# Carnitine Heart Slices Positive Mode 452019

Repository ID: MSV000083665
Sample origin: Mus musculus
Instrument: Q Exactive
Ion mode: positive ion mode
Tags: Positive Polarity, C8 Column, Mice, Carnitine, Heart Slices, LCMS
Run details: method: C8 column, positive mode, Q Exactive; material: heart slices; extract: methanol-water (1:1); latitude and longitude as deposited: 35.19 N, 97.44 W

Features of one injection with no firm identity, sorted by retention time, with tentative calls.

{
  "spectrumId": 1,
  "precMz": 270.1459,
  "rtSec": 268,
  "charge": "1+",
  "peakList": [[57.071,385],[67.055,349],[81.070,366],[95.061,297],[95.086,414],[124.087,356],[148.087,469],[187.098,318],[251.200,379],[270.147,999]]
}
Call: Tentative composition C12H20N3O4+. This spectrum alone may not be enough to confirm it.

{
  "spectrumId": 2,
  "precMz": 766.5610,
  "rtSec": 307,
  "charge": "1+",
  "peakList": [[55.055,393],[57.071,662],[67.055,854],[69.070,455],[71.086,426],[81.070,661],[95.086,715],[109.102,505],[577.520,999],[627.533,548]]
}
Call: Fragments: 577.520 C37H69O4+, 95.086 C7H11+, 67.055 C5H7+, 57.071 C4H9+. Tentative composition C40H81NO10P+. Class: Glycerophospholipids.

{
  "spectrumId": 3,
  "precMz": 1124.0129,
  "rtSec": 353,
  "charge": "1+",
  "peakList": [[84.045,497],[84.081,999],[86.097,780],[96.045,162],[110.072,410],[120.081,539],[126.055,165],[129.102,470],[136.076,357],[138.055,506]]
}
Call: By mass alone: 120.081 C8H10N+, 110.072 C5H8N3+, 86.097 C5H12N+, 84.081 C5H10N+, 84.045 C4H6NO+. Commonly read as 120.081 (phenylalanine immonium), 110.072 (histidine immonium), 84.081 (lysine or pipecolate immonium), though other structures fit. No confident formula. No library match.

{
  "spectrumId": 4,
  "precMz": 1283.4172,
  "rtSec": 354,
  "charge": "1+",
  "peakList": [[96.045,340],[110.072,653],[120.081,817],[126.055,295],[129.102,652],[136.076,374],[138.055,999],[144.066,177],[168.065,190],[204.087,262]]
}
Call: By mass alone: 144.066 C6H10NO3+, 120.081 C8H10N+, 110.072 C5H8N3+, 96.045 C5H6NO+. Commonly read as 120.081 (phenylalanine immonium), 110.072 (histidine immonium), though other structures fit. No confident formula. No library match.

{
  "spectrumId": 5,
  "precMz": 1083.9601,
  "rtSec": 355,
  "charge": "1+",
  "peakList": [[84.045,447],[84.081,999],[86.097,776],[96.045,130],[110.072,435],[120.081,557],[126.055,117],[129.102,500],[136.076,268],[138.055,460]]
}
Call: By mass alone: 120.081 C8H10N+, 110.072 C5H8N3+, 86.097 C5H12N+, 84.081 C5H10N+, 84.045 C4H6NO+. Commonly read as 120.081 (phenylalanine immonium), 110.072 (histidine immonium), 86.097 (leucine or isoleucine immonium), though other structures fit. No confident formula. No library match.

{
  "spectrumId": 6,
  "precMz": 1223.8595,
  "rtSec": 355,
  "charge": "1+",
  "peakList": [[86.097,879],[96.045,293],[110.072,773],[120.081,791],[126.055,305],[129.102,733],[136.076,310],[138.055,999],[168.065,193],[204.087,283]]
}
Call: By mass alone: 120.081 C8H10N+, 110.072 C5H8N3+, 96.045 C5H6NO+, 86.097 C5H12N+. Commonly read as 120.081 (phenylalanine immonium), 110.072 (histidine immonium), though other structures fit. No confident formula. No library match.

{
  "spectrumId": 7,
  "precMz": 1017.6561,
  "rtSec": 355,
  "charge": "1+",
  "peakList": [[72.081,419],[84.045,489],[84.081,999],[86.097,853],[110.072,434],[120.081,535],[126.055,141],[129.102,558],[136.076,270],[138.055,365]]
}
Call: By mass alone: 120.081 C8H10N+, 110.072 C5H8N3+, 86.097 C5H12N+, 84.081 C5H10N+, 84.045 C4H6NO+. Commonly read as 120.081 (phenylalanine immonium), 110.072 (histidine immonium), 84.081 (lysine or pipecolate immonium), though other structures fit. No confident formula. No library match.

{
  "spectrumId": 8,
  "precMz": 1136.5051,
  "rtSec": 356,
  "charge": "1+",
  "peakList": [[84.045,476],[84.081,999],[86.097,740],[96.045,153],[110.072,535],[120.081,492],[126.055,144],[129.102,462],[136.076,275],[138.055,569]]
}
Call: By mass alone: 120.081 C8H10N+, 110.072 C5H8N3+, 86.097 C5H12N+, 84.081 C5H10N+, 84.045 C4H6NO+. Commonly read as 120.081 (phenylalanine immonium), 110.072 (histidine immonium), 84.081 (lysine or pipecolate immonium), though other structures fit. No confident formula. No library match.
